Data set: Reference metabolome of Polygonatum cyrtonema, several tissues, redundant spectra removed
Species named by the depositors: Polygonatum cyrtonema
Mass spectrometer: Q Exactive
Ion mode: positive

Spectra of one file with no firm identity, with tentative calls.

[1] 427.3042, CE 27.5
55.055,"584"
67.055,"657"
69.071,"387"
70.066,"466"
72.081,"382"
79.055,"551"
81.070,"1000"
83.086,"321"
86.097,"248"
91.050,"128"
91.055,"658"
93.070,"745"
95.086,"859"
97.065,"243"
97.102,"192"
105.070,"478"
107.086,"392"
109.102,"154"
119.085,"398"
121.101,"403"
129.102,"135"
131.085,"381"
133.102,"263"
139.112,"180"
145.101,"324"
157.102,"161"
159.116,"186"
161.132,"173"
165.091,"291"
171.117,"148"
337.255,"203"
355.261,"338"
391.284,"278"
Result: Mass differences fit 2 H2O to 391.284. By mass alone: 171.117 C13H15+, 161.132 C12H17+, 157.102 C12H13+, 145.101 C11H13+, 139.112 C9H15O+, 133.102 C10H13+, 131.085 C10H11+, 129.102 C6H13N2O+, 121.101 C9H13+, 119.085 C9H11+, 109.102 C8H13+, 107.086 C8H11+, 105.070 C8H9+, 97.102 C7H13+, 97.065 C6H9O+, 95.086 C7H11+, 93.070 C7H9+, 91.055 C7H7+, 86.097 C5H12N+, 83.086 C6H11+, 81.070 C6H9+, 79.055 C6H7+, 72.081 C4H10N+, 70.066 C4H8N+. No formula scored well. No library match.

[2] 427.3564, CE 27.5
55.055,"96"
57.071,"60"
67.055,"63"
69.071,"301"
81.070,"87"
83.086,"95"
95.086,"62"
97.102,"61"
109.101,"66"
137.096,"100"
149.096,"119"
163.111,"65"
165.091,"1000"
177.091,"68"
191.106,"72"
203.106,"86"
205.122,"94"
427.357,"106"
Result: Likely formula C29H46O2 ([M+H]+, ion C29H47O2+). Likely class: Prenol lipids. (p = 0.85).
Ranked candidates for C29H46O2 [M+H]+: CC(C)=CCCC(C)=CCCC(C)CCCC1(C)CCc2c(C)c(O)c(C)c(C)c2O1: 0.49 | none of these: 0.51
Peaks: 55.055 C4H7+ | 57.071 C4H9+ | 67.055 C5H7+ | 69.071 C5H9+ | 81.070 C6H9+ | 83.086 C6H11+ | 95.086 C7H11+ | 97.102 C7H13+ | 109.101 C8H13+ | 137.096 C9H13O+ | 149.096 C10H13O+ | 163.111 C11H15O+ | 165.091 C10H13O2+ | 177.091 C11H13O2+ | 191.106 C12H15O2+ | 203.106 C13H15O2+ | 205.122 C13H17O2+ | 427.357 C29H47O2+ precursor

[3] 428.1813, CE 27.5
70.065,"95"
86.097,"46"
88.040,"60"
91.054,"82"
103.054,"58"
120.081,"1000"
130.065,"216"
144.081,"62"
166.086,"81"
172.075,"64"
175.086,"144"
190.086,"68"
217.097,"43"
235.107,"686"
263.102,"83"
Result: Likely Asp-Phe-Phe, NC(CC(=O)O)C(=O)NC(Cc1ccccc1)C(=O)NC(Cc1ccccc1)C(=O)O or a close isomer (C22H25N3O6, [M+H]+). Likely class: Polypeptides. (p = 0.73).
Ranked candidates for C22H25N3O6 [M+H]+: Asp-Phe-Phe, NC(CC(=O)O)C(=O)NC(Cc1ccccc1)C(=O)NC(Cc1ccccc1)C(=O)O: 0.73 | none of these: 0.27
Peaks: 70.065 C4H8N+ | 86.097 C5H12N+ | 88.040 C3H6NO2+ | 91.054 C7H7+ | 103.054 C8H7+ | 120.081 C8H10N+ | 130.065 C9H8N+ | 144.081 C10H10N+ | 166.086 C9H12NO2+ | 172.075 C11H10NO+ | 175.086 C10H11N2O+ | 190.086 C11H12NO2+ | 217.097 C12H13N2O2+ | 235.107 C12H15N2O3+ | 263.102 C13H15N2O4+

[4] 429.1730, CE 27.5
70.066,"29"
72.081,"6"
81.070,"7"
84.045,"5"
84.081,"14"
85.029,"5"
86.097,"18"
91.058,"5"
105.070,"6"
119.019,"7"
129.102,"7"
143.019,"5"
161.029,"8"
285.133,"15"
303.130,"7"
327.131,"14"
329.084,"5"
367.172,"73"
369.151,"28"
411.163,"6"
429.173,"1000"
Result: By mass alone: 129.102 C6H13N2O+, 105.070 C8H9+, 86.097 C5H12N+, 85.029 C4H5O2+, 84.081 C5H10N+, 84.045 C4H6NO+, 81.070 C6H9+, 72.081 C4H10N+. No formula scored well. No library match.

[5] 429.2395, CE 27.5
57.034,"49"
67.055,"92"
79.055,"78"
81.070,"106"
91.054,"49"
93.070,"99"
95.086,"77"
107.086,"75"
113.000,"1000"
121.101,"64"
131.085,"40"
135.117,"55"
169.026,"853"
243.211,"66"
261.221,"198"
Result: Tentative formulas, best first: C22H38O6P+ 0.76; C27H34NaO3+ 0.10. The first would be C22H37O6P as [M+H]+. Under C22H38O6P+: fragment formulas: 261.221 C18H29O+, 243.211 C18H27+, 169.026 C4H10O5P+, 135.117 C10H15+, 131.085 C10H11+, 121.101 C9H13+, 113.000 CH6O4P+, 107.086 C8H11+, 95.086 C7H11+, 93.070 C7H9+, 91.054 C7H7+, 81.070 C6H9+, 79.055 C6H7+, 67.055 C5H7+, 57.034 C3H5O+. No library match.

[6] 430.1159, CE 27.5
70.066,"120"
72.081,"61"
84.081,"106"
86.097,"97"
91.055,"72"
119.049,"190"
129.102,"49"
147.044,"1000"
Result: Ion formula probably C18H24NO9S+. (p = 0.60).
Peaks: 70.066 C4H8N+ | 72.081 C4H10N+ | 84.081 C5H10N+ | 86.097 C5H12N+ | 91.055 C7H7+ | 119.049 C8H7O+ | 147.044 C9H7O2+

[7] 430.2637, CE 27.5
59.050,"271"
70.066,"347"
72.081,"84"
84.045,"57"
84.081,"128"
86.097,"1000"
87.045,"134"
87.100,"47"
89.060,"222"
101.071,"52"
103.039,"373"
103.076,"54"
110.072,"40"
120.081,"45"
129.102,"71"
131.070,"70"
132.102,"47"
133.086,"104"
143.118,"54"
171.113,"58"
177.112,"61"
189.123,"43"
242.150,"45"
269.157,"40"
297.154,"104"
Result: Ion formula probably C18H40NO10+. (p = 0.83).
Peaks: 59.050 C3H7O+ | 87.045 C4H7O2+ | 89.060 C4H9O2+ | 103.039 C4H7O3+ | 103.076 C5H11O2+ | 131.070 C6H11O3+ | 133.086 C6H13O3+ | 177.112 C8H17O4+ | 297.154 C12H25O8+

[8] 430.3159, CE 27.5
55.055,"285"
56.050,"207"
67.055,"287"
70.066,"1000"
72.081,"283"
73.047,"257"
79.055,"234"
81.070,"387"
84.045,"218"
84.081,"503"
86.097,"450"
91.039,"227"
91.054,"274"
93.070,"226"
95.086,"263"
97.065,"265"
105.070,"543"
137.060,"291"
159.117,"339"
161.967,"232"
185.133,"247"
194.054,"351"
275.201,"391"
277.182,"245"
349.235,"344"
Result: Tentative formulas, best first: C23H44NO6+ 0.69. The first would be C23H43NO6 as [M+H]+. Under C23H44NO6+: peaks explained: 185.133 C14H17+, 159.117 C12H15+, 137.060 C8H9O2+, 105.070 C8H9+, 97.065 C6H9O+, 95.086 C7H11+, 93.070 C7H9+, 91.054 C7H7+, 91.039 C3H7O3+, 86.097 C5H12N+, 84.081 C5H10N+, 84.045 C4H6NO+, 81.070 C6H9+, 79.055 C6H7+, 72.081 C4H10N+, 70.066 C4H8N+, 67.055 C5H7+, 56.050 C3H6N+, 55.055 C4H7+. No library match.
